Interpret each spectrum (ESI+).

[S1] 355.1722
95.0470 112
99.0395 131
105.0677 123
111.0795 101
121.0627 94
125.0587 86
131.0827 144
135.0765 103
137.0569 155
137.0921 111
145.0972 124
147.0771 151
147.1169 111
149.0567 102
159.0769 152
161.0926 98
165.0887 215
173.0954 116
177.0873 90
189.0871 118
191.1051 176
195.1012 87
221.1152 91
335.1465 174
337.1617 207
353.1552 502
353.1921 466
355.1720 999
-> Precursor loses H2O to 337.1617. Fragments with one fitting formula: 147.1169 C11H15+. RT = 3.0 min

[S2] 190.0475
103.0493 13
105.0274 10
105.0643 10
107.0815 11
112.0318 6
114.0308 12
116.0459 176
117.0458 7
118.0546 7
119.0799 9
120.0447 7
128.0470 53 C7H7NNa+ (loss of CH2O3)
129.0528 17
131.0776 9
132.0399 7
133.0997 7
134.0567 24 C6H9NNaO+ (loss of C2O2)
144.0411 257 C7H7NNaO+ (loss of CH2O2)
145.0478 32
145.0966 10
146.0605 16
148.0255 6
161.0050 6
162.0558 14
172.0362 336 C8H7NNaO2+ (loss of H2O)
173.0391 50
188.1023 10
190.0475 999 C8H9NNaO3+ precursor
-> Best ion formula, uncertain: C8H9NNaO3+. A better scan would help confirm this. RT = 3.0 min.
Ranked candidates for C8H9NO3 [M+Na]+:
  Glycin, O=C(O)CNc1ccc(O)cc1, p=0.34
  something else, p=0.66

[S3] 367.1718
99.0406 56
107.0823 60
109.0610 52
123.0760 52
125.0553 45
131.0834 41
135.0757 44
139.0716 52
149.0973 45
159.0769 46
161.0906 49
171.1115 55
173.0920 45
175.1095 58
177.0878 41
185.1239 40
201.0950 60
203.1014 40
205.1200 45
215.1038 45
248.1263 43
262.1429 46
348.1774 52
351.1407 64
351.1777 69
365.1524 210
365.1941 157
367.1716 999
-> Best ion formula, uncertain: C17H28NaO7+. A better scan would help confirm this. RT = 3.0 min

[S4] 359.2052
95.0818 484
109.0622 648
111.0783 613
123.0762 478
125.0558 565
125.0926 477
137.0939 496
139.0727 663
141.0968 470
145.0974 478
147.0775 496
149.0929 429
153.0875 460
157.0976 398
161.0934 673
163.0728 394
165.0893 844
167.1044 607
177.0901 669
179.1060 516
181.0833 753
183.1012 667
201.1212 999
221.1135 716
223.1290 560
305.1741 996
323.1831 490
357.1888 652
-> Best ion formula, uncertain: C18H31O7+. A better scan would help confirm this. Some main peaks are unassigned, so the spectrum may be mixed. RT = 3.0 min

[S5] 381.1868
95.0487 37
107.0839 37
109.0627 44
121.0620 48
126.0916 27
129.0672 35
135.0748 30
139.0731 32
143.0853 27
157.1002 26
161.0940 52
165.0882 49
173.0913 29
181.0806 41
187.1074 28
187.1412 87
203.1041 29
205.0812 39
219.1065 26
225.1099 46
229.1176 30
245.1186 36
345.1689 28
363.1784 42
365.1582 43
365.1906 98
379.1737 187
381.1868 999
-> Best ion formula, uncertain: C18H30NaO7+. A better scan would help confirm this. RT = 3.0 min

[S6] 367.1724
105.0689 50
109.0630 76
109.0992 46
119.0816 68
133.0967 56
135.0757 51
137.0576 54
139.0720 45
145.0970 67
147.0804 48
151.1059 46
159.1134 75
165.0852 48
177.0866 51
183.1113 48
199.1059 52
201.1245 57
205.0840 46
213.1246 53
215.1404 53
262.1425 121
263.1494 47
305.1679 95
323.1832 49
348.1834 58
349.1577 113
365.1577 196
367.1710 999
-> Precursor loses CO2 to 323.1832. Fragments with one fitting formula: 119.0816 C4H11N2O2+. RT = 3.1 min

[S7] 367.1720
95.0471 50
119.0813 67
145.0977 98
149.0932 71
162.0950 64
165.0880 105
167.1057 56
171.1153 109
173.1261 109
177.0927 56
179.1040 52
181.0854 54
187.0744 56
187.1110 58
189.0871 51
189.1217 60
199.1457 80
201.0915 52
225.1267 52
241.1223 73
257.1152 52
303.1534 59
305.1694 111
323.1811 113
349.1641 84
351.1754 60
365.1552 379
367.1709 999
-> Best ion formula, uncertain: C17H28NaO7+. A better scan would help confirm this. RT = 3.1 min

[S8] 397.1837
99.0418 106 C3H8NaO2+
109.0628 106 C5H10NaO+
133.0991 82
137.0929 66
153.0896 119 C7H11N3O+•
161.0928 83
163.0721 77
165.0888 129 C8H14NaO2+
171.0367 113 C4H8N2NaO4+
173.1292 76
175.1083 112
179.1038 103 C9H16NaO2+
189.0897 87 C10H11N3O+•
191.1032 76
197.1293 86
211.1121 70 C15H15O+
217.1178 98 C9H17N2O4+
221.1158 67 C11H15N3O2+•
229.1192 91
235.0946 69
245.1530 66 C16H21O2+
333.1618 77
377.1577 92
379.1739 330 C19H24N4NaO3+ (loss of H2O)
380.1736 90
381.1823 122
395.1688 564
397.1832 999 C19H26N4NaO4+ precursor
-> Best ion formula, uncertain: C19H26N4NaO4+. RT = 3.1 min.
Ranked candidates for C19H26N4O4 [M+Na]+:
  CCC1(C)NC(=O)N(CC(=O)NCC(=O)Nc2c(C)cc(C)cc2C)C1=O, p=0.20
  something else, p=0.80

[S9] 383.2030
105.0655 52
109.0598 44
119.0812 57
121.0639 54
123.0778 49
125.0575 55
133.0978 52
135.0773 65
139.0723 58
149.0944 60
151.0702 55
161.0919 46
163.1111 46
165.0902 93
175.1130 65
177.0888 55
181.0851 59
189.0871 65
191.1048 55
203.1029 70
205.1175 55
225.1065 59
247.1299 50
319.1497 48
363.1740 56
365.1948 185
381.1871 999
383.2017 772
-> Fragments with one fitting formula: 119.0812 C4H11N2O2+, 105.0655 C3H9N2O2+. Formula candidates: C16H27N6O5+ (80% of fragment height). RT = 3.1 min

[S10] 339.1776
109.0631 105 C5H10NaO+
119.0830 128
131.0809 73
135.0782 123 C7H12NaO+
135.1139 75
137.0924 96
145.0987 143
147.0767 95
149.0909 133
150.0889 101
157.0981 100
159.1138 117
161.0935 90 C9H14NaO+
163.0756 75 C10H11O2+
165.0874 74
171.1108 74
177.0882 117 C9H14NaO2+
179.1045 79 C9H16NaO2+
183.1100 77
187.1469 124
189.1252 81 C11H18NaO+
191.1031 100 C10H16NaO2+
217.1188 73 C12H18NaO2+
221.1160 149 C13H17O3+
285.1463 91
337.1290 115
337.1596 384
339.1766 999 C16H28NaO6+ precursor
-> Best ion formula, uncertain: C16H28NaO6+. RT = 3.1 min

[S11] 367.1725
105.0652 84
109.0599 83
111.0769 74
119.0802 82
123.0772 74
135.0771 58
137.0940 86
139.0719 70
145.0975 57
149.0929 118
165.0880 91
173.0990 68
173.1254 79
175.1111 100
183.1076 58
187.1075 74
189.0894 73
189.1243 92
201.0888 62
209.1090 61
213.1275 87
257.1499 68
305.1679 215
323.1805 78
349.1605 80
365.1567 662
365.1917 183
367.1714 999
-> Fragments with one fitting formula: 105.0652 C3H9N2O2+. Formula candidates: C15H23N6O5+ (63% of fragment height). RT = 3.1 min

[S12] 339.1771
99.0410 100 C3H8NaO2+
109.0620 110 C5H10NaO+
111.0776 139 C5H12NaO+
119.0813 113
123.0761 198
133.0979 136
135.0781 229 C7H12NaO+
137.0940 100 C7H14NaO+
139.0713 114
145.0981 101
149.0942 127 C8H14NaO+
159.0769 183 C9H12NaO+
161.0937 117 C9H14NaO+
165.0902 130 C10H13O2+
171.1146 109
173.0927 142 C10H14NaO+
177.0886 114 C9H14NaO2+
181.0845 102
189.0890 125 C10H14NaO2+
189.1251 110 C11H18NaO+
221.1148 113 C11H18NaO3+
243.1369 107 C16H19O2+ (loss of H9NaO4)
303.1564 109
309.1660 126 C15H26NaO5+ (loss of CH2O)
321.1671 121 C16H26NaO5+ (loss of H2O)
323.1807 133
337.1593 550
339.1767 999 C16H28NaO6+ precursor
-> Best ion formula, uncertain: C16H28NaO6+. A better scan would help confirm this. RT = 3.2 min

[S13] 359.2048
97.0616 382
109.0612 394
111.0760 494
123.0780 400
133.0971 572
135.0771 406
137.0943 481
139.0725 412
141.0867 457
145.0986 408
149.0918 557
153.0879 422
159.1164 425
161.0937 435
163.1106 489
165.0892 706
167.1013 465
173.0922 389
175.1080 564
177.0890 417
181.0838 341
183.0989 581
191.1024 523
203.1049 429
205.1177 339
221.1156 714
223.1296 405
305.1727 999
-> Best ion formula, uncertain: C18H31O7+. This ion alone may not settle the call. Some main peaks are unassigned, so the spectrum may be mixed. RT = 3.2 min

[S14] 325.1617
95.0830 114
105.0652 120
107.0829 142
123.0784 115 C6H12NaO+
125.0565 145 C5H10NaO2+
125.0935 126 C6H14NaO+
131.0811 112
133.0978 150
135.0794 115 C9H11O+
137.0948 125
147.0771 132 C8H12NaO+
147.1155 124
149.0950 178
151.0749 132 C9H11O2+
157.0977 142
159.0792 134
161.0938 210 C9H14NaO+
163.1068 153
165.0914 175 C10H13O2+
187.1458 126
201.1225 132
213.1244 114
231.1380 183 C15H19O2+ (loss of H7NaO4)
245.1496 155
261.1466 108 C14H22NaO3+ (loss of CH2O2 + H2O)
281.1672 107
323.1443 388
325.1604 999 C15H26NaO6+ precursor
-> Best ion formula, uncertain: C15H26NaO6+. A better scan would help confirm this. RT = 3.2 min

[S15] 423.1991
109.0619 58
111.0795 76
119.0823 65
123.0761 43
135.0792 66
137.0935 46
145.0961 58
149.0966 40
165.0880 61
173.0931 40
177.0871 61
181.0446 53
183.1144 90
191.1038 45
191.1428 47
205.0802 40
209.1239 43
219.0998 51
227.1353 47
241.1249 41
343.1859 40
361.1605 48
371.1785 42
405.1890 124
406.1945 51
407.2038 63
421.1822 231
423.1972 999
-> Best ion formula, uncertain: C20H32NaO8+. A better scan would help confirm this. RT = 3.2 min

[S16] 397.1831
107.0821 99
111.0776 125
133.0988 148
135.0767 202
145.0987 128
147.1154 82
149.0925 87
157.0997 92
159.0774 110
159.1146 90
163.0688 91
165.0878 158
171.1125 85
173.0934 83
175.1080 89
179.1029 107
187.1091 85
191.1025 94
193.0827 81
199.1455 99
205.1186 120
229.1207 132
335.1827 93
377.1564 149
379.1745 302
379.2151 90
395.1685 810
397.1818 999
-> Best ion formula, uncertain: C18H30NaO8+. RT = 3.2 min

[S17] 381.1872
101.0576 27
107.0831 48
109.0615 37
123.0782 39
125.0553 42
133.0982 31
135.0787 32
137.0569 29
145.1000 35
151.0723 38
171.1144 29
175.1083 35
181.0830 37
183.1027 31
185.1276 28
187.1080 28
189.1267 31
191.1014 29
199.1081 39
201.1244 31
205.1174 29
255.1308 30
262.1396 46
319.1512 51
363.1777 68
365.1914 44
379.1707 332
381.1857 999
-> Best ion formula, uncertain: C18H30NaO7+. A better scan would help confirm this. RT = 3.3 min

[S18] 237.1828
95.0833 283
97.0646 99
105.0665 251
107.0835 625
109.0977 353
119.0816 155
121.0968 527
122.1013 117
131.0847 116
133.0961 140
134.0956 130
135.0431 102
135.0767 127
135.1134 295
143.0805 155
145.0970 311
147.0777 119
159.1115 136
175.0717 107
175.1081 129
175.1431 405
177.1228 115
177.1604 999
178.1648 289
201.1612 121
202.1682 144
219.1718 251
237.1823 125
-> Precursor loses H2O to 219.1718, 2 H2O to 201.1612. Fragments with one fitting formula: 119.0816 C4H11N2O2+. RT = 3.3 min

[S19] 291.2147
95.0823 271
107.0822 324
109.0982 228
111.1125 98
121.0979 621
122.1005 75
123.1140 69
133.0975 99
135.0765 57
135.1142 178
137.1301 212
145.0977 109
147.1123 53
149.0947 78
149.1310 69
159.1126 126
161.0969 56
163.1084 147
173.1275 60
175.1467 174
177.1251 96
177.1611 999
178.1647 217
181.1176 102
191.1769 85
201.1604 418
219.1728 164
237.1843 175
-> Precursor loses 3 H2O to 237.1843. RT = 3.3 min

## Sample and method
Source: Atta texana
Instrument: maXis
This injection: setting: fungus garden layer D; material: fungus garden; method: C18 reversed phase LC, maXis Q-TOF, ESI positive; extract: dichloromethane-methanol (2:1)
Study: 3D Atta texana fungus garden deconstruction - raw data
